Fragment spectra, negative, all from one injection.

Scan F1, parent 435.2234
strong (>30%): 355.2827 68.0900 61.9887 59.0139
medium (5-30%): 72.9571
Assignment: Tentative composition C20H35O10-. A better scan would help confirm this. Some main peaks are unassigned, so the spectrum may be mixed. The spectrum may be mixed. Eluted at 961 s. Collision energy 30.

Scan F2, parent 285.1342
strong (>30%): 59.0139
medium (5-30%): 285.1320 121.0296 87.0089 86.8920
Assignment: Likely formula C14H22O6 ([M-H]-, ion C14H21O6-). Estimated probability 0.70. The spectrum may be mixed. Eluted at 961 s. Collision energy 30.
Assigned peaks: 285.1320 C14H21O6- (precursor) | 121.0296 C7H5O2- | 87.0089 C3H3O3- | 59.0139 C2H3O2-

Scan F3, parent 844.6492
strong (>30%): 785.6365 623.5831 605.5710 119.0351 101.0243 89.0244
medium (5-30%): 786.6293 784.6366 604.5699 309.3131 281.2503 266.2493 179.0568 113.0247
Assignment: Likely formula C45H87NO9 ([M+CH3COO]-, ion C47H90NO11-). Estimated probability 0.85. Eluted at 962 s. Collision energy 30.
Assigned peaks: 266.2493 C17H32NO- | 179.0568 C6H11O6- | 119.0351 C4H7O4- | 113.0247 C5H5O3- | 101.0243 C4H5O3- | 89.0244 C3H5O3-

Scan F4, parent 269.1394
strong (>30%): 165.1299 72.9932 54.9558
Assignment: The ion is C14H21O5-. A better scan would help confirm this. The spectrum may be mixed. Eluted at 962 s. Collision energy 30.

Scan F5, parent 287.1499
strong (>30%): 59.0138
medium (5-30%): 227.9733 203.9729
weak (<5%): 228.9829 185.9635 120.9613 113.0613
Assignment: Tentative composition C14H23O6-. Estimated probability 0.57. The spectrum may be mixed. Eluted at 962 s. Collision energy 30.
Assigned peaks: 59.0138 C2H3O2-

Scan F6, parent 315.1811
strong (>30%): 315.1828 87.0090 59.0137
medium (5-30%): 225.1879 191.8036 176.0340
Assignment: Tentative composition C16H27O6-. Estimated probability 0.89. The spectrum may be mixed. Eluted at 962 s. Collision energy 30.
Assigned peaks: 315.1828 C16H27O6- (precursor) | 87.0090 C3H3O3- | 59.0137 C2H3O2-

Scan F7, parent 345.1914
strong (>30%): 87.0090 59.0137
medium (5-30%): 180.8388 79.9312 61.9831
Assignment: Tentative composition C17H29O7-. Estimated probability 0.86. The spectrum may be mixed. Eluted at 962 s. Collision energy 30.
Assigned peaks: 87.0090 C3H3O3- | 59.0137 C2H3O2-

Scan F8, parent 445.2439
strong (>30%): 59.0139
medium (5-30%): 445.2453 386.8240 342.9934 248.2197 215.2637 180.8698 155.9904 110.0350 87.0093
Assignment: Tentative composition C22H37O9-. A better scan would help confirm this. Estimated probability 0.89. The spectrum may be mixed. Eluted at 962 s. Collision energy 30.
Assigned peaks: 445.2453 C22H37O9- (precursor) | 87.0093 C3H3O3- | 59.0139 C2H3O2-

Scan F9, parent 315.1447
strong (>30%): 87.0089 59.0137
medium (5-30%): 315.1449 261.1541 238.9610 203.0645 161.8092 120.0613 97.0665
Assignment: The ion is C15H23O7-. A better scan would help confirm this. Estimated probability 0.91. Eluted at 962 s. Collision energy 30.
Assigned peaks: 315.1449 C15H23O7- (precursor) | 97.0665 C6H9O- | 87.0089 C3H3O3- | 59.0137 C2H3O2-

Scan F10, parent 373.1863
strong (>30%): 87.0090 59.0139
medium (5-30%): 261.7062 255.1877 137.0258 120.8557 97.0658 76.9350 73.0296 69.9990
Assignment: Tentative composition C18H29O8-. Estimated probability 0.82. Eluted at 962 s. Collision energy 30.
Assigned peaks: 97.0658 C6H9O- | 87.0090 C3H3O3- | 73.0296 C3H5O2- | 59.0139 C2H3O2-

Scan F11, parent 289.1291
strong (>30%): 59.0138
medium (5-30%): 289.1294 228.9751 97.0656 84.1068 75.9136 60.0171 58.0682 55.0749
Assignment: Tentative composition C13H21O7-. A better scan would help confirm this. Estimated probability 0.88. The spectrum may be mixed. Eluted at 962 s. Collision energy 30.
Assigned peaks: 289.1294 C13H21O7- (precursor) | 97.0656 C6H9O- | 59.0138 C2H3O2-

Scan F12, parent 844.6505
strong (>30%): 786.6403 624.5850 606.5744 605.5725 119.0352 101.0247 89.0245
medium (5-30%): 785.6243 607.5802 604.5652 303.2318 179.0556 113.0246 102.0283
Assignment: Tentative composition C47H90NO11-. Eluted at 963 s. Collision energy 30.

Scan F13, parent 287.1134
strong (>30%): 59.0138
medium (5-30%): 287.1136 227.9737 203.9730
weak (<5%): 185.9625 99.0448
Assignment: Tentative composition C13H19O7-. Estimated probability 0.56. Eluted at 963 s. Collision energy 30.
Assigned peaks: 287.1136 C13H19O7- (precursor) | 99.0448 C5H7O2- | 59.0138 C2H3O2-

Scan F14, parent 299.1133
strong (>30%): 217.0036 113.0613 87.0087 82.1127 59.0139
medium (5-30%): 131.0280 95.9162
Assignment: Tentative composition C14H19O7-. A better scan would help confirm this. The spectrum may be mixed. Eluted at 963 s. Collision energy 30.

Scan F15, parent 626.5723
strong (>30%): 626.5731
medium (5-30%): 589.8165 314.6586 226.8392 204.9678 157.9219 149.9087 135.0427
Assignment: Likely inorganic or metal-containing ion. Estimated probability 0.65. Eluted at 963 s. Collision energy 30.

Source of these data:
Source: Caenorhabditis elegans
Instrument: Thermo Orbitrap ID-X Tribrid
This injection: medium: NGM plates with OP50, 51 mM NaCl; method: negative mode lipidomics, C18; material: whole worms (day 1 adults); time: day 1 adult; genotype: osm-8(dr170) mutant; chromatography: Reversed phase; Thermo Accucore Vanquish C18+ UHPLC (100 x 2.1mm, 1.5um)
Data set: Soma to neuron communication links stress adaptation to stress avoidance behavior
